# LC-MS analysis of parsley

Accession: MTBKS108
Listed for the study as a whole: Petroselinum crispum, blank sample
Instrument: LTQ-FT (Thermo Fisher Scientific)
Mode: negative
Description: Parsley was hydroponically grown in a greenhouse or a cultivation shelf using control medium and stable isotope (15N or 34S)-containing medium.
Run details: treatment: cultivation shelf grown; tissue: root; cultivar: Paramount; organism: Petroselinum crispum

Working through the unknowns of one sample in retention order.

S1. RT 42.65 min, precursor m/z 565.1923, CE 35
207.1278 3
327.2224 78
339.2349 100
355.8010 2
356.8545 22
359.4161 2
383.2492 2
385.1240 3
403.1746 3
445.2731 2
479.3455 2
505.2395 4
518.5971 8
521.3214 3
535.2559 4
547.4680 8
Ion formula probably C27H33O13-. A better scan would help confirm this.

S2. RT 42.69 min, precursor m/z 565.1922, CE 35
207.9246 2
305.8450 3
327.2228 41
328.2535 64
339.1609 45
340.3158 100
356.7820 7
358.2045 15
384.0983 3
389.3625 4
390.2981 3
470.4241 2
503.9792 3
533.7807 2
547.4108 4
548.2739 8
Ion formula probably C27H33O13-. A better scan would help confirm this. Much of the strong signal is not assigned to this ion.

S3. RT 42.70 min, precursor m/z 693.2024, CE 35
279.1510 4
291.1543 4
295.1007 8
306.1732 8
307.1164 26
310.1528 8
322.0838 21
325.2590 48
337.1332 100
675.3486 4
Ion formula probably C30H33N10O6S2-. Confidence 0.57.

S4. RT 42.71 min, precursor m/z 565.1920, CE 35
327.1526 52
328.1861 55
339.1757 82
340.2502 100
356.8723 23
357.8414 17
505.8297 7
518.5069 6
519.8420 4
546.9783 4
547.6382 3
Ion formula probably C27H33O13-. A better scan would help confirm this.

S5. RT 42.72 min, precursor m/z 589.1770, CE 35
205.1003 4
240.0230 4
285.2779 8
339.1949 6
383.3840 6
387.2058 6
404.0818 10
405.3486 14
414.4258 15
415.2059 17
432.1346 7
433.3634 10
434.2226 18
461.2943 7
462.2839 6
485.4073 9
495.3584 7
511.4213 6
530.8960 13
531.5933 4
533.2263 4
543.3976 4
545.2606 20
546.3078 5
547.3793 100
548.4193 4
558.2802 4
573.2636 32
Ion formula probably C25H33O16-. Much of the strong signal is not assigned to this ion.

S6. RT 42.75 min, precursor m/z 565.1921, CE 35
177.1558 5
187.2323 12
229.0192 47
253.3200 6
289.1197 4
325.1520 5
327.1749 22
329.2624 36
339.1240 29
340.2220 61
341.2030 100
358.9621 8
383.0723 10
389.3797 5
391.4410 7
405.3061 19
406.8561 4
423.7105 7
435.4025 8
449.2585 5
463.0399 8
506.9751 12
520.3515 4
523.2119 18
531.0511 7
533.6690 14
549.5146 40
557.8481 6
Ion formula probably C27H33O13-. A better scan would help confirm this. Much of the strong signal is not assigned to this ion.

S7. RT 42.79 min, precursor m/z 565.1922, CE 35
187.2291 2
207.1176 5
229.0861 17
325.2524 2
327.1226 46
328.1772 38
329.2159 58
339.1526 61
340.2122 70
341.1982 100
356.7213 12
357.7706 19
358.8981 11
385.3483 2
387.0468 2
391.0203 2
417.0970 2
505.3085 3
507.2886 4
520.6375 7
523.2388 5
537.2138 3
Composition C27H33O13-; not identified further. A better scan would help confirm this.

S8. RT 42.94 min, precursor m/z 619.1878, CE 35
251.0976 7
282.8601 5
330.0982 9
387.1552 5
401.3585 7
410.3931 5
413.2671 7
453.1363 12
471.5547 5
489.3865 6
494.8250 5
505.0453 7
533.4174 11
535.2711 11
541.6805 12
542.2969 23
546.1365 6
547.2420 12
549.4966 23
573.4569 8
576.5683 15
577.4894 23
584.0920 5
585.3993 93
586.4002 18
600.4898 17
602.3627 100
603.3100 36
Ion formula probably C26H35O17-. Much of the strong signal is not assigned to this ion.

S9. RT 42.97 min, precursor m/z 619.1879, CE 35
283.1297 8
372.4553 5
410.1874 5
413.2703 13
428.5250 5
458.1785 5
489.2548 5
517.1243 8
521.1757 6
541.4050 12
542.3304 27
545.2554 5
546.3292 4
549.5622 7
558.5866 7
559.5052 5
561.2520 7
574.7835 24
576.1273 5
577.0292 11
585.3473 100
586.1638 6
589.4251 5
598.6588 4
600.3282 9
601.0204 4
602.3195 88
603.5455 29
Ion formula probably C26H35O17-. A better scan would help confirm this. Much of the strong signal is not assigned to this ion.

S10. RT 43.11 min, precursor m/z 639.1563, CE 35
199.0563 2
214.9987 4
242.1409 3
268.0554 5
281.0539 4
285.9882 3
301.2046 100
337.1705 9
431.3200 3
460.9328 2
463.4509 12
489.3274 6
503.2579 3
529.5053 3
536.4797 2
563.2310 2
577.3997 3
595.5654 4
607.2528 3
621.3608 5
Ion formula probably C28H31O17-. A better scan would help confirm this.

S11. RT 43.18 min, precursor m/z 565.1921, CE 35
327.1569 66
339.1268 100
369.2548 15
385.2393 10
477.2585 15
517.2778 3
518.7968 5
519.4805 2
Ion formula probably C27H33O13-. A better scan would help confirm this.

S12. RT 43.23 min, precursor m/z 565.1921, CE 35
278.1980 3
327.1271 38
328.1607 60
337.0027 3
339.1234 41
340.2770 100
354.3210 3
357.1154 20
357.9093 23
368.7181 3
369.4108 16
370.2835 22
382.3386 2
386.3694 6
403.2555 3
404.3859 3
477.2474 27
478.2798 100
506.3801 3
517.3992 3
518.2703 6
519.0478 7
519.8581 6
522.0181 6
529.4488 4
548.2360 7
Ion formula probably C27H33O13-. Much of the strong signal is not assigned to this ion.

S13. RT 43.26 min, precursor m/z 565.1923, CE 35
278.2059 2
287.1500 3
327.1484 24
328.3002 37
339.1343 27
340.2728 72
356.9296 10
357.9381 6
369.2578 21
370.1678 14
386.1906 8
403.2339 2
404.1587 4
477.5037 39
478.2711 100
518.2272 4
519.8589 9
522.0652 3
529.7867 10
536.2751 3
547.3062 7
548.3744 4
Ion formula probably C27H33O13-. A better scan would help confirm this. Much of the strong signal is not assigned to this ion.

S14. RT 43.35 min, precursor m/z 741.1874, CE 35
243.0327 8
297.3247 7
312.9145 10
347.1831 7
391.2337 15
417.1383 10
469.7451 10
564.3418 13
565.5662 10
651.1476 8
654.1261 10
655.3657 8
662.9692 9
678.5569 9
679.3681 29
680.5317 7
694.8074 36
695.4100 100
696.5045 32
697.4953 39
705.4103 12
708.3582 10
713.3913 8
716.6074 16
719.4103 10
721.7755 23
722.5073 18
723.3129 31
Ion formula probably C32H37O20-. Much of the strong signal is not assigned to this ion.

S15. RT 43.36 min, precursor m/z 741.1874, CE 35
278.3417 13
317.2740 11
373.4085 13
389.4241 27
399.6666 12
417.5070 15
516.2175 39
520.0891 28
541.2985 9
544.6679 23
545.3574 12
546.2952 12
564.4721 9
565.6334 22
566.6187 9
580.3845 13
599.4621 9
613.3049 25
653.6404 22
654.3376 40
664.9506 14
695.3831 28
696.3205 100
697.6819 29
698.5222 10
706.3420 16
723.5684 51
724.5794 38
Ion formula probably C32H37O20-. Much of the strong signal is not assigned to this ion.

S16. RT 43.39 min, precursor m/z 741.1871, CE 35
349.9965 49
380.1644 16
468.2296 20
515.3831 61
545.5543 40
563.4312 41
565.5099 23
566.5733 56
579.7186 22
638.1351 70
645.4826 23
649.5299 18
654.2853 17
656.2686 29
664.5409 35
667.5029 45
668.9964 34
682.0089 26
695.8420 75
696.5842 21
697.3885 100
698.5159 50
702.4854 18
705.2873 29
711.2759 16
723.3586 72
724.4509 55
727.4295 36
Ion formula probably C32H37O20-. Much of the strong signal is not assigned to this ion.

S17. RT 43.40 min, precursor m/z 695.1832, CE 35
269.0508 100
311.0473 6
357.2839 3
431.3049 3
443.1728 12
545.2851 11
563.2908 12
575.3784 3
Ion formula probably C31H35O18-. Confidence 0.65.
Peak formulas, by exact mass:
- m/z 443.1728 C24H27O8-
- m/z 311.0473 C6H15O14-
- m/z 269.0508 C8H13O10-

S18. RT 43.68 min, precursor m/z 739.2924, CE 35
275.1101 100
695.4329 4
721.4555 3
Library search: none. Formula candidates: C34H47N2O16-, score 0.45.

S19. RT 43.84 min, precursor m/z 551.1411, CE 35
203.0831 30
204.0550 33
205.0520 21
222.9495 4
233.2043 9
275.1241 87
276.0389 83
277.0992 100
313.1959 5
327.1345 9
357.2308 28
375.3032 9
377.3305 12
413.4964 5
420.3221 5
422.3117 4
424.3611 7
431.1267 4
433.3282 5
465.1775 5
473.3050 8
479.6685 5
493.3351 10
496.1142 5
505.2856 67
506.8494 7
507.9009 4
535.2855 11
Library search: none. Formula candidates: C26H23N4O10-, score 0.10.
